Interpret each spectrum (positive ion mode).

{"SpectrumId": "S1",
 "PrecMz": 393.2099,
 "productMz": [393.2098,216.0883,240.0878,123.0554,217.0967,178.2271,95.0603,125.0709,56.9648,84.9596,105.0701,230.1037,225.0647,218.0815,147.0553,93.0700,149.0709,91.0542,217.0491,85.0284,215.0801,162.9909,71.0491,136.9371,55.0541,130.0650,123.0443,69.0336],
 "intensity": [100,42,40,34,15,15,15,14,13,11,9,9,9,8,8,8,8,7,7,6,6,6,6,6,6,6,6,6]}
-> Tentative composition C16H34NaO9+. This ion alone may not settle the call. Some main peaks are unassigned, so the spectrum may be mixed. CE 60.

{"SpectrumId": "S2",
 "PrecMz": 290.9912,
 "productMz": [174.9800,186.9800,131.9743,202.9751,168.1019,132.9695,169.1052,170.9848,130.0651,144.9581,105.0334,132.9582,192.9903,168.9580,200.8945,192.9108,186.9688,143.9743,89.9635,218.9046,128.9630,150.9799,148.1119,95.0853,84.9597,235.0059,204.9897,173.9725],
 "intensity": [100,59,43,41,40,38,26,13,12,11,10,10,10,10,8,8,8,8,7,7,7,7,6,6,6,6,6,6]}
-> Reads as inorganic or metal-containing ion. CE 30.

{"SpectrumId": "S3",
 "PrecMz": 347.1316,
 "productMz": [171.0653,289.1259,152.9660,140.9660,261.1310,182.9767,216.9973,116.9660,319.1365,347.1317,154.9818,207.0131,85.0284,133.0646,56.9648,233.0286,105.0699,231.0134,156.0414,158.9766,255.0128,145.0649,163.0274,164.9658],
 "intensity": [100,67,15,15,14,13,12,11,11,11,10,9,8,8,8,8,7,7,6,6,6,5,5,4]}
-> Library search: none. Ranked ion formulas (unconfirmed): C19H23O4S+ 0.26; C13H24NaO9+ 0.11. Neutral losses: CO to 319.1365, C3H2O3 to 261.1310. By mass alone: 171.0653 C8H11O4+, 133.0646 C9H9O+, 105.0699 C8H9+, 85.0284 C4H5O2+. CE 50.

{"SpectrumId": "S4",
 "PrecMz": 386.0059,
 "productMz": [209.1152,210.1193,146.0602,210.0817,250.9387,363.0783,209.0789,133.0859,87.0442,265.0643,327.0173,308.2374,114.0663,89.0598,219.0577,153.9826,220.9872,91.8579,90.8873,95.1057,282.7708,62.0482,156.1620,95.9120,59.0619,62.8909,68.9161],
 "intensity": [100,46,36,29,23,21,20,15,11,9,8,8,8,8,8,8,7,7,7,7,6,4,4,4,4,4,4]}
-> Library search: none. Formula: undetermined. By mass alone: 133.0859 C6H13O3+, 114.0663 C4H8N3O+, 89.0598 C4H9O2+, 87.0442 C4H7O2+. CE 20.

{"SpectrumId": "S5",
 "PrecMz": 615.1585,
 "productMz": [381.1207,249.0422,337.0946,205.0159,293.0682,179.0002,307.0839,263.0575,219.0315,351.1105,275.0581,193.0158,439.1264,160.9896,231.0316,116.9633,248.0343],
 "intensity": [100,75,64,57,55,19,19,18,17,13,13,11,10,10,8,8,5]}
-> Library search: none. Ranked ion formulas (unconfirmed): C21H38NaO15P2+ 0.09. Neutral losses: C6H8O6 to 439.1264. CE 50.

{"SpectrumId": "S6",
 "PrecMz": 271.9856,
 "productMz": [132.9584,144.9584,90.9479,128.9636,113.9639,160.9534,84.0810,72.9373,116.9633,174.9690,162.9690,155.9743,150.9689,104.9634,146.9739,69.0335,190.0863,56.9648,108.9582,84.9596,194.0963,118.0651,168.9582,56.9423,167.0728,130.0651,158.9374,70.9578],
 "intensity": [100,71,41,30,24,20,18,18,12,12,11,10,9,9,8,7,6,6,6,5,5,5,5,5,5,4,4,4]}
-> Reads as inorganic or metal-containing ion. CE 50.

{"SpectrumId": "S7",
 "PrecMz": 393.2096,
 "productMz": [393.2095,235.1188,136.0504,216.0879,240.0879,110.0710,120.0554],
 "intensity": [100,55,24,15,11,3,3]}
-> [M+Na]+ of C16H34O9, probably Octaethylene glycol, OCCOCCOCCOCCOCCOCCOCCOCCO. This ion alone may not settle the call. CE 50.

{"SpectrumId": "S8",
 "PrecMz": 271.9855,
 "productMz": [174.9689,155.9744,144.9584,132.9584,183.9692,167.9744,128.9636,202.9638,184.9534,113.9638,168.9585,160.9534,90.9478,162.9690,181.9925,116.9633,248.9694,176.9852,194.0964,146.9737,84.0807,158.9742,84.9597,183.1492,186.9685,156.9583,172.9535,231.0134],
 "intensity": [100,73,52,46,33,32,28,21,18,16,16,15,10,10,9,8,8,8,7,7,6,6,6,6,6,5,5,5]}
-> Probably not a sample metabolite as such: iron adduct ion, FeC8H10NO6+. CE 30.

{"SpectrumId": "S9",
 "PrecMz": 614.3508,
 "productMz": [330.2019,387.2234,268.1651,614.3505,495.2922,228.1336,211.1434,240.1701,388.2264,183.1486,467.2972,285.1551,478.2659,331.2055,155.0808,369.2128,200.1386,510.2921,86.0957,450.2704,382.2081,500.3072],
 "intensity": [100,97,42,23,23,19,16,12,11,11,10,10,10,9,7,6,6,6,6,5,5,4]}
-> Ion C27H48N7O9+, likely [M+H]+ of C27H47N7O9; structure open. A better scan would help confirm this. CE 20.

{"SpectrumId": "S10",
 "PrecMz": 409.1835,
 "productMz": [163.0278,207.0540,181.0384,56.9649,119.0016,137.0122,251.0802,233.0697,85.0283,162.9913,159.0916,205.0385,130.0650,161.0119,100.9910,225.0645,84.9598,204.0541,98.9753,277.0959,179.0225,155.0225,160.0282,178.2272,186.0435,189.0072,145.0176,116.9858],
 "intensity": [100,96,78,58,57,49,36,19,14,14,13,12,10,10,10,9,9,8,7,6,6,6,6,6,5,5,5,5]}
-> The ion is C16H34KO9+. This ion alone may not settle the call. Some main peaks are unassigned, so the spectrum may be mixed. CE 60.

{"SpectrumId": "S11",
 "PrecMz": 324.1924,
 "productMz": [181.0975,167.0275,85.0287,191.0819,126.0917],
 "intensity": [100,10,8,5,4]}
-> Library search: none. Ranked ion formulas (unconfirmed): C16H26N3O4+ 0.82. If right, neutral C16H25N3O4, [M+H]+. By mass alone: 85.0287 C4H5O2+. CE 25.

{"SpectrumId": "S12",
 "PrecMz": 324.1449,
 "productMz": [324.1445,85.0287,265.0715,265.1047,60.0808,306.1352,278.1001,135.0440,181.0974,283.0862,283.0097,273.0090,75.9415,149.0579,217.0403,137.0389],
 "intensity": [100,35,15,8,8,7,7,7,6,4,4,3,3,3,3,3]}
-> Ion C16H22NO6+, likely [M+H]+ of C16H21NO6; structure open. A better scan would help confirm this. CE 20.

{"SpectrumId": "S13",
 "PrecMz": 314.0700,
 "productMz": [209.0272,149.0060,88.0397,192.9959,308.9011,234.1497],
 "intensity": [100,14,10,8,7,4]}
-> Ion C13H16NO6S+, likely [M+H]+ of C13H15NO6S; structure open. CE 25.

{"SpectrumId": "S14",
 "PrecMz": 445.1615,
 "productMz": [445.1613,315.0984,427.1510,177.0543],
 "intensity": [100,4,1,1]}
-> [M+Na]+ of C17H30N2O8S; best candidate, uncertain: CC(C)(CO)C(O)C(=O)NCCC(=O)NCCSC(=O)CC(O)CCC(=O)O. This ion alone may not settle the call. CE 25.

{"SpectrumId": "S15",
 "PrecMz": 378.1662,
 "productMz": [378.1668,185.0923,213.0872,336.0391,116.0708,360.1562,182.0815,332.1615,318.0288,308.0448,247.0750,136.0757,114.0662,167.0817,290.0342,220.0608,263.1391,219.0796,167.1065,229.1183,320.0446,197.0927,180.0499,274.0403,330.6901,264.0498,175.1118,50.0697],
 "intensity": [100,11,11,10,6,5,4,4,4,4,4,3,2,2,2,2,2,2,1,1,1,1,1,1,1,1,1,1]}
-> Ion C18H24N3O6+, likely [M+H]+ of C18H23N3O6; structure open. CE 10.
Structure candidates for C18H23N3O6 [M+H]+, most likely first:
Pro-Asp-Phe, O=C(O)CC(NC(=O)C1CCCN1)C(=O)NC(Cc1ccccc1)C(=O)O (0.07)
Asp-Pro-Phe, NC(CC(=O)O)C(=O)N1CCCC1C(=O)NC(Cc1ccccc1)C(=O)O (0.03)
something else (0.90)

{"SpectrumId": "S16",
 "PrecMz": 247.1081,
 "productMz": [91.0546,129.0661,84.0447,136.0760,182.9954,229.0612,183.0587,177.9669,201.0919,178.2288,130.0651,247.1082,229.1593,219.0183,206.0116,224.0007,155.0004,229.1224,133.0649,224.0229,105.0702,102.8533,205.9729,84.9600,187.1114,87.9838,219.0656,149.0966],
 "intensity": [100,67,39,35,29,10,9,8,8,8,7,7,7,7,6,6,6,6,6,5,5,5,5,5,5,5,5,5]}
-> [M+H]+ of C13H14N2O3; best candidate, uncertain: Antineoplaston A10, O=C1CCC(NC(=O)Cc2ccccc2)C(=O)N1. CE 25.
Structure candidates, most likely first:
Antineoplaston A10, O=C1CCC(NC(=O)Cc2ccccc2)C(=O)N1 as [M+H]+ (0.65)
Phenylacetylglutamine, NC(=O)CCC(NC(=O)Cc1ccccc1)C(=O)O as [M+H-H2O]+ (0.11)
O=C1CCC(NC(=O)C2=CC=CCC=C2)C(=O)N1 as [M+H]+ (0.04)
something else (0.20)

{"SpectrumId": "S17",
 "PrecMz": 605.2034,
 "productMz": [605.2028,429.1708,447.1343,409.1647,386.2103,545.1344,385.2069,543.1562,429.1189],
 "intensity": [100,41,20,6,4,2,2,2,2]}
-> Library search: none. Ranked ion formulas (unconfirmed): C34H29N4O7+ 0.10. Neutral losses: C6H8O6 to 429.1708. CE 15.

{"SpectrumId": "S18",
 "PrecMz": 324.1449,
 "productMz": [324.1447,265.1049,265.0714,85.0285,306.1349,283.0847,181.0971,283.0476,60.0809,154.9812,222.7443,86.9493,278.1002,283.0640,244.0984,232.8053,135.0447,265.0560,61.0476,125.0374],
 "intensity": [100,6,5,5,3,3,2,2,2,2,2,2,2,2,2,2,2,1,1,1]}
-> Tentative composition C16H22NO6+. A better scan would help confirm this. CE 15.

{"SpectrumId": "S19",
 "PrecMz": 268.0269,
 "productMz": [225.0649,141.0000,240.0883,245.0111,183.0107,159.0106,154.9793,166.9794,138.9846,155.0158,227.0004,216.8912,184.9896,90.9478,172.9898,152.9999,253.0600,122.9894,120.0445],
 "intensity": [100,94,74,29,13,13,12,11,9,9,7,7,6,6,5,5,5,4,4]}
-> Probably not a sample metabolite as such: iron adduct ion, FeC7H17N2O3Cl+. CE 40.

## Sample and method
Source given for the study: Homo sapiens
Data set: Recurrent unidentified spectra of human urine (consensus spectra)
